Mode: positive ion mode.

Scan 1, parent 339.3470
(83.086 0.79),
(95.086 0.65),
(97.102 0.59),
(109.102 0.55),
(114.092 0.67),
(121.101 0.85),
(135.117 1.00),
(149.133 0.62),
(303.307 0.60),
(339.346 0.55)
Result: Low-mass fragments fit 114.092 C6H12NO+, 95.086 C7H11+, 83.086 C6H11+. Ranked ion formulas (unconfirmed): C20H43N4+ 0.37. Retention time: 579 s.

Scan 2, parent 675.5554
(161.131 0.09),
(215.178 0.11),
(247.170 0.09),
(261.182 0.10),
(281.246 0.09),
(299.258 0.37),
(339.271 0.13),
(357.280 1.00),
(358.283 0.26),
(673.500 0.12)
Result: Ion C42H75O6+, likely [M+H]+ of C42H74O6; structure open. A better scan would help confirm this. Estimated probability 0.83. Retention time: 622 s.
Ranked candidates for C42H74O6 [M+H]+: CCCCCCC(O)CCCCCCCCCCC(=O)OC1CCC2(C)C(CCC3C2CC(O)C2(C)C(C(C)CCC(=O)O)CCC32)C1 (in silico) 0.07; CCCCCCC(O)CCCCCCCCCCC(=O)OC1CCC2(C)C(C1)CC(O)C1C2CCC2(C)C(C(C)CCC(=O)O)CCC12 (in silico) 0.05; not listed 0.88

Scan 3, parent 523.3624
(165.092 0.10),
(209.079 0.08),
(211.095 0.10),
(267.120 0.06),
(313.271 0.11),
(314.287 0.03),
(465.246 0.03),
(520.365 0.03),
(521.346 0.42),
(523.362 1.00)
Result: Tentative composition C28H52NaO7+. Retention time: 542 s.

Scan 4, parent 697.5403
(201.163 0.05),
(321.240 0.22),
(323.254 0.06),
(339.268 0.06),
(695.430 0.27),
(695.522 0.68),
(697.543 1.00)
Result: Tentative composition C42H74NaO6+. Retention time: 620 s.

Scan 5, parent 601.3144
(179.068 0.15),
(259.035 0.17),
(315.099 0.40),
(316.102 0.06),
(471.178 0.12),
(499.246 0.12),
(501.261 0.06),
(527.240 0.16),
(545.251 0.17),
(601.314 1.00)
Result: Losses from the precursor: C4H8 to 545.251. Ion C28H51NaO10P+, likely [M+Na]+ of C28H51O10P; structure open. Estimated probability 0.85. Retention time: 520 s.

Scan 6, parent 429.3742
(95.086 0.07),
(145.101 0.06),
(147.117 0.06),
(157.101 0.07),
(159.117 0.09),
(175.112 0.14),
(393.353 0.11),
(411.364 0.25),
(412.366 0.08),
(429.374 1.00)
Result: Losses from the precursor: H2O to 411.364, 2 H2O to 393.353. [M+H]+ of C29H48O2; a weak lead is CCC(CCC(C)C1CCC2C3C(=O)C=C4CC(O)CCC4(C)C3CCC12C)C(C)C or something close to it. Class: Steroids and steroid derivatives. Estimated probability 0.51. Retention time: 592 s.
Ranked candidates for C29H48O2 [M+H]+: CCC(CCC(C)C1CCC2C3C(=O)C=C4CC(O)CCC4(C)C3CCC12C)C(C)C 0.24; 6alpha-hydroxystigmast-4-en-3-one, CCC(CCC(C)C1CCC2C3CC(O)C4=CC(=O)CCC4(C)C3CCC12C)C(C)C 0.10; CCC(CCC(C)C1CCC2C3C(C=O)=C4CC(O)CCC4(C)C3CCC12C)C(C)C 0.05; not listed 0.61

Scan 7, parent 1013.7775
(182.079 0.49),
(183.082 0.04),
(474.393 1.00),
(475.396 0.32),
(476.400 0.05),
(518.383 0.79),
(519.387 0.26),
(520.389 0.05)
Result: [2M+Na]+ of C29H53NO5; probably Orlistat, CCCCCCCCCCCC(CC1OC(=O)C1CCCCCC)OC(=O)C(CC(C)C)NC=O or a near isomer. Class: Carboxylic acids and derivatives. Another ion of the same compound would help confirm this. Estimated probability 0.85. Retention time: 571 s.

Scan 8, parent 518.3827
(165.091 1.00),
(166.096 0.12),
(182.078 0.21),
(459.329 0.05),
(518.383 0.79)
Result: Ion C29H53NNaO5+, likely [M+Na]+ of C29H53NO5; structure open. Class: Carboxylic acids and derivatives. A better scan would help confirm this. Estimated probability 0.92. Retention time: 561 s.
Ranked candidates for C29H53NO5 [M+Na]+: CCCCCCC1C(=O)OC1CCCCCCCCCCCC(C)OC(=O)C(CC(C)C)NC=O 0.15; CCCCCCCCCC(CC1OC(=O)C1CCCCCCCC)OC(=O)C(CC(C)C)NC=O 0.12; CCCCCCC1C(=O)OC1CC(CCCCCCCCC(C)C)OC(=O)C(CC(C)C)NC=O 0.11; CCCCCCC(C)CCCC(CC1OC(=O)C1CCCCCC)OC(=O)C(CC(C)C)NC=O 0.09; not listed 0.53

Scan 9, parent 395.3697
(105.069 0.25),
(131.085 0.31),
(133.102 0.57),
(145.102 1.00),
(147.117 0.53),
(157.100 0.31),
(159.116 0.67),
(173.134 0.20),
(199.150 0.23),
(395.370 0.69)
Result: Ion C29H47+, likely [M+H-2H2O]+ of C29H50O2; structure open. Class: Steroids and steroid derivatives. Estimated probability 0.89. Retention time: 496 s.
Ranked candidates for C29H50O2 [M+H-2H2O]+: Ikshusterol, CCC(CCC(C)C1CCC2C3C(O)C=C4CC(O)CCC4(C)C3CCC12C)C(C)C 0.10; not listed 0.90

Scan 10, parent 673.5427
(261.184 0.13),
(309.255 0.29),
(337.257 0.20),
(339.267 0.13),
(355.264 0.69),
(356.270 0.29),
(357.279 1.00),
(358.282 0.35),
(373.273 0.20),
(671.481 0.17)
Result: Peaks explained: 357.279 C24H37O2+, 355.264 C24H35O2+. [M+H]+ of C42H72O6; probably CCCCCCCCC=CCCCCCCCC(=O)OC1CCC2(C)C(C1)CC(O)C1C2CC(O)C2(C)C(C(C)CCC(=O)O)CCC12 or a near isomer. Estimated probability 0.78. Retention time: 599 s.
Ranked candidates for C42H72O6 [M+H]+: CCCCCCCCC=CCCCCCCCC(=O)OC1CCC2(C)C(C1)CC(O)C1C2CC(O)C2(C)C(C(C)CCC(=O)O)CCC12 0.08; CCCCCCC(O)CC=CCCCCCCCC(=O)OC1CCC2(C)C(CCC3C2CC(O)C2(C)C(C(C)CCC(=O)O)CCC32)C1 (in silico) 0.03; not listed 0.89

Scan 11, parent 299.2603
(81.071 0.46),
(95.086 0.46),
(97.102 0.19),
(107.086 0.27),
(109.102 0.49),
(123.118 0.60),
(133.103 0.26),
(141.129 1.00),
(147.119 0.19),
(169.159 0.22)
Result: Fragment formulas: 141.129 C9H17O+, 123.118 C9H15+, 109.102 C8H13+, 95.086 C7H11+. Tentatively 10-Oxooctadecanoic acid, CCCCCCCCC(=O)CCCCCCCCC(=O)O (C18H34O3, [M+H]+). Class: Fatty Acyls. Estimated probability 0.65. Retention time: 469 s.
Ranked candidates for C18H34O3 [M+H]+: 10-Oxooctadecanoic acid, CCCCCCCCC(=O)CCCCCCCCC(=O)O 0.65; not listed 0.35

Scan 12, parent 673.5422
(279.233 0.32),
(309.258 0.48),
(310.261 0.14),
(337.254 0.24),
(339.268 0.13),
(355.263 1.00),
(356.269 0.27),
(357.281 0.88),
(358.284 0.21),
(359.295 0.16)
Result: Fragment formulas: 359.295 C24H39O2+, 357.281 C24H37O2+, 355.263 C24H35O2+, 337.254 C24H33O+, 309.258 C23H33+, 279.233 C18H31O2+. [M+H]+ of C42H72O6; probably CCCCCCCCC=CCCCCCCCC(=O)OC1CCC2(C)C(C1)CC(O)C1C2CC(O)C2(C)C(C(C)CCC(=O)O)CCC12 or a near isomer. Class: Steroids and steroid derivatives. Estimated probability 0.79. Retention time: 601 s.
Ranked candidates for C42H72O6 [M+H]+: CCCCCCCCC=CCCCCCCCC(=O)OC1CCC2(C)C(C1)CC(O)C1C2CC(O)C2(C)C(C(C)CCC(=O)O)CCC12 0.08; CCCCCCC(O)CC=CCCCCCCCC(=O)OC1CCC2(C)C(CCC3C2CC(O)C2(C)C(C(C)CCC(=O)O)CCC32)C1 (in silico) 0.03; not listed 0.89

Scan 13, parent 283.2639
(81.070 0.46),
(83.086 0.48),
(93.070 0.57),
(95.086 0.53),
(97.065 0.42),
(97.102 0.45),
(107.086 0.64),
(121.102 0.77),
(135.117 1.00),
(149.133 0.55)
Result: Ion C18H35O2+, likely [M+H]+ of C18H34O2; structure open. Class: Fatty Acyls. Estimated probability 0.86. Retention time: 538 s.

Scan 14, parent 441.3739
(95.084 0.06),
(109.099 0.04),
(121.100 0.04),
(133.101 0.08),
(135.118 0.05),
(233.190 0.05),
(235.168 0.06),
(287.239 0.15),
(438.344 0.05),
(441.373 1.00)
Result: [M+H]+ of C30H48O2; probably 11-oxo-alpha-amyrin, CC1CCC2(C)CCC3(C)C(=CC(=O)C4C5(C)CCC(O)C(C)(C)C5CCC43C)C2C1C or a near isomer. Class: Prenol lipids. Estimated probability 0.78. Retention time: 565 s.
Ranked candidates for C30H48O2 [M+H]+: 11-oxo-alpha-amyrin, CC1CCC2(C)CCC3(C)C(=CC(=O)C4C5(C)CCC(O)C(C)(C)C5CCC43C)C2C1C 0.40; 11-oxo-beta-amyrin, CC1(C)CCC2(C)CCC3(C)C(=CC(=O)C4C5(C)CCC(O)C(C)(C)C5CCC43C)C2C1 0.22; not listed 0.38

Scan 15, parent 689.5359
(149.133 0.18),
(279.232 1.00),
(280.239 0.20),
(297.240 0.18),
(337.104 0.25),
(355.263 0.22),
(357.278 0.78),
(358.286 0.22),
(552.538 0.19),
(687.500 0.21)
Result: Low-mass fragments fit 149.133 C11H17+. Retention time: 556 s.

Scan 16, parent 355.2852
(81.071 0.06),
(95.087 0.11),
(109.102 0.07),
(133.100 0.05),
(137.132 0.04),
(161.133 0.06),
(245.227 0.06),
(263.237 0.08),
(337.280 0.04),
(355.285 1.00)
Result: Main product ions: 263.237 C18H31O+, 109.102 C8H13+, 95.087 C7H11+. Ion C21H39O4+, likely [M+H]+ of C21H38O4; structure open. Estimated probability 0.95. Retention time: 480 s.

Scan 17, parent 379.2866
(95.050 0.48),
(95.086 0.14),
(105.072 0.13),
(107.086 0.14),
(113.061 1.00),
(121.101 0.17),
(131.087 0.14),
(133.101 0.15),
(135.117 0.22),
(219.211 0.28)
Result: Fragment formulas: 219.211 C16H27+, 135.117 C10H15+, 113.061 C6H9O2+, 95.050 C6H7O+. Tentative composition C23H39O4+. Estimated probability 0.71. Retention time: 505 s.
Ranked candidates for C23H38O4 [M+H]+: Persenone A, CCCCCC=CCC=CCCCCCC=CC(=O)CC(O)COC(C)=O 0.49; not listed 0.51

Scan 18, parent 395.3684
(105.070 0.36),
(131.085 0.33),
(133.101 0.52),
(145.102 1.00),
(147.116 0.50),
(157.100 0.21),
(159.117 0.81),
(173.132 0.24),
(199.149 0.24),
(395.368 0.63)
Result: Assigned ions: 159.117 C12H15+, 147.116 C11H15+, 145.102 C11H13+, 133.101 C10H13+. Ion C29H47+, likely [M+H-2H2O]+ of C29H50O2; structure open. Class: Steroids and steroid derivatives. Estimated probability 0.90. Retention time: 584 s.

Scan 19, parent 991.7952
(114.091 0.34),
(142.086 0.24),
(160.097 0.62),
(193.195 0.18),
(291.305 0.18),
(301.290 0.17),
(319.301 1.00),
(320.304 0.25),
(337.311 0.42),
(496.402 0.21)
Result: [2M+H]+ of C29H53NO5; probably Orlistat, CCCCCCCCCCCC(CC1OC(=O)C1CCCCCC)OC(=O)C(CC(C)C)NC=O or a near isomer. Class: Carboxylic acids and derivatives. Another ion of the same compound would help confirm this. Estimated probability 0.77. Retention time: 570 s.

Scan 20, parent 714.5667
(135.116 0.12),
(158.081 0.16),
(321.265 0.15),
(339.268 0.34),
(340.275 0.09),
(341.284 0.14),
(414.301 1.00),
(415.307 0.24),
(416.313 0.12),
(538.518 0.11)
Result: Ion C44H76NO6+, likely [M+H]+ of C44H75NO6; structure open. Class: Steroids and steroid derivatives. Estimated probability 0.89. Retention time: 627 s.
Ranked candidates for C44H75NO6 [M+H]+: CCCCCCCCC=CCCCCCCCC(=O)OC1CCC2(C)C(CCC3C2CC(O)C2(C)C(C(C)CCC(=O)NCC(=O)O)CCC32)C1 (in silico) 0.14; not listed 0.86

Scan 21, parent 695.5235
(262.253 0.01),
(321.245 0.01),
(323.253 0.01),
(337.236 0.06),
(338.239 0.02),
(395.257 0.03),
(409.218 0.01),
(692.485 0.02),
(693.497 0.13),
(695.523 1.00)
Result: Tentative composition C42H72NaO6+. A better scan would help confirm this. Retention time: 602 s.

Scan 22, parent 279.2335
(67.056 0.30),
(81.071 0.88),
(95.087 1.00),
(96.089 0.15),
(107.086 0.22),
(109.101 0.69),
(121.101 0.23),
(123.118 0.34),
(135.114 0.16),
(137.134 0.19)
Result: Likely the lipid FA 18:3 (C18H30O2, [M+H]+). Estimated probability 0.81. Retention time: 489 s.

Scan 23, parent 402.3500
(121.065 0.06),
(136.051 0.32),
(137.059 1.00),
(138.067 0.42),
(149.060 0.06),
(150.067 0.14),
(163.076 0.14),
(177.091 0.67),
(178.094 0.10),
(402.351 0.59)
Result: Ranked ion formulas (unconfirmed): C25H44N3O+ 0.18. Retention time: 632 s.

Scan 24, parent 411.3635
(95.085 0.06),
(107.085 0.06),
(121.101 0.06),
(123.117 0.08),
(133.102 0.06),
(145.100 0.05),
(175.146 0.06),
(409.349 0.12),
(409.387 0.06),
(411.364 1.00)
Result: Tentative composition C29H47O+. Class: Steroids and steroid derivatives. Estimated probability 0.89. Retention time: 634 s.

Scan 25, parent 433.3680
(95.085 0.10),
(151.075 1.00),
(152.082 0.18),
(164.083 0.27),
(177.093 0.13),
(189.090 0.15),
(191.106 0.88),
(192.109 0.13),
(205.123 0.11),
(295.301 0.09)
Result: Tentative composition C28H49O3+. Class: Prenol lipids. Estimated probability 0.62. Retention time: 587 s.
Ranked candidates for C28H48O3 [M+H]+: 13'-Hydroxy-gamma-tocopherol, Cc1c(O)cc2c(c1C)OC(C)(CCCC(C)CCCC(C)CCCC(C)CO)CC2 0.10; Cc1c(O)cc2c(c1C)OC(C)(CCCC(C)CCCC(C)CCCC(C)C)C(O)C2 (in silico) 0.03; Cc1cc(O)c(C)c2c1OC(C)(CCCC(C)CCCC(C)CCCC(C)CO)CC2 (in silico) 0.03; not listed 0.84

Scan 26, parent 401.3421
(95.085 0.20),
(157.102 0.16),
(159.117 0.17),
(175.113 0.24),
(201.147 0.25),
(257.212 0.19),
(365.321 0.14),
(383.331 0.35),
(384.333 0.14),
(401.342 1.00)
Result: Losses from the precursor: H2O to 383.331, 2 H2O to 365.321. Tentatively 7-Oxocholesterol, CC(C)CCCC(C)C1CCC2C3C(=O)C=C4CC(O)CCC4(C)C3CCC12C (C27H44O2, [M+H]+). Class: Steroids and steroid derivatives. Estimated probability 0.65. Retention time: 564 s.
Ranked candidates for C27H44O2 [M+H]+: 7-Oxocholesterol, CC(C)CCCC(C)C1CCC2C3C(=O)C=C4CC(O)CCC4(C)C3CCC12C 0.65; CC(C)CCCC(C)C1CCC2C3C(=O)C=C4CCCC(O)C4(C)C3CCC12C 0.09; CC(C)CCCC(C)C1CCC2C3CC=C4CC(O)CCC4(C)C3C(=O)CC12C 0.05; CCCCCCCCC1CCC2C3C(=O)C=C4CC(O)CCC4(C)C3CCC12C 0.04; not listed 0.17

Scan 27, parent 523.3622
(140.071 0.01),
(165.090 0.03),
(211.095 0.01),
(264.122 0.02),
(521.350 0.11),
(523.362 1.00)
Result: Tentative composition C28H52NaO7+. A better scan would help confirm this. Retention time: 544 s.

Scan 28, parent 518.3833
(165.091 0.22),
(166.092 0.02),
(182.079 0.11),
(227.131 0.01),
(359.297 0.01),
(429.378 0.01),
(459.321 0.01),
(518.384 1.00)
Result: Ion C29H53NNaO5+, likely [M+Na]+ of C29H53NO5; structure open. Class: Carboxylic acids and derivatives. A better scan would help confirm this. Estimated probability 0.93. Retention time: 559 s.
Ranked candidates for C29H53NO5 [M+Na]+: CCCCCCC1C(=O)OC1CCCCCCCCCCCC(C)OC(=O)C(CC(C)C)NC=O 0.15; CCCCCCCCCC(CC1OC(=O)C1CCCCCCCC)OC(=O)C(CC(C)C)NC=O 0.12; CCCCCCC1C(=O)OC1CC(CCCCCCCCC(C)C)OC(=O)C(CC(C)C)NC=O 0.11; CCCCCCC(C)CCCC(CC1OC(=O)C1CCCCCC)OC(=O)C(CC(C)C)NC=O 0.09; not listed 0.53

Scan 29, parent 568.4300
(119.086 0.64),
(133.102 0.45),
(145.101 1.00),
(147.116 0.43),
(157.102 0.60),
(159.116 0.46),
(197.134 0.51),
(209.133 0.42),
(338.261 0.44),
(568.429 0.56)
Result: Low-mass fragments fit 157.102 C12H13+, 145.101 C11H13+, 119.086 C9H11+. Retention time: 576 s.

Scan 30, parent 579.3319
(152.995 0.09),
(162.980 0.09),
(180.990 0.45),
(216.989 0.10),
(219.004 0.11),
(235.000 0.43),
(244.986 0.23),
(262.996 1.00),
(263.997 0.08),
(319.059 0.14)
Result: Tentative composition C28H52O10P+. Estimated probability 0.67. Retention time: 521 s.

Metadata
Source: Homo sapiens
MS platform: maXis
Study design: Untargeted LC-MS/MS metabolomics of human fecal samples extracted with methanol.
Preparation in this study: Standard methanol extraction of feces; C18 reversed-phase UHPLC; Bruker maXis Impact Q-TOF, positive mode LC-MS/MS.
Extract: methanol
Material: feces
Method: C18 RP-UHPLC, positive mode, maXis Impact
Project: DDW fecal samples
